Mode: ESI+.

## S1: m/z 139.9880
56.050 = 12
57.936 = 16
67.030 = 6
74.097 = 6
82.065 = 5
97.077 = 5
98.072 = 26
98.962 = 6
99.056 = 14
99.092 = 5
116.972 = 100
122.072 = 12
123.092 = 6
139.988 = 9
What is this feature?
Likely nickel adduct ion: NiC4H6N2+. It comes off at 689 s.

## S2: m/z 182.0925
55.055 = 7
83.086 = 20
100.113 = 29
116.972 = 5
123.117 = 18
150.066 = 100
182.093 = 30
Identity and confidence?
Ion formula probably C8H12N3O2+. It comes off at 708 s.
Annotated peaks: 55.055 C4H7+; 83.086 C6H11+ (C2HN3O2 lost); 150.066 C7H8N3O+ (CH4O lost); 182.093 precursor

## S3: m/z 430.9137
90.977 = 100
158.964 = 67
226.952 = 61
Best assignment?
Likely salt cluster ion: C6H6O12Na7+. It comes off at 708 s.

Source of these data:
Organism or sample type: Homo sapiens
MS platform: Q Exactive
Sample metadata: clinical group: healthy; material: cerebrospinal fluid; method: C18 reverse phase, positive mode, Q Exactive; extract: methanol-water (4:1)
Dataset: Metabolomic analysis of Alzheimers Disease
Tags: Alzheimer's, Plasma, CSF
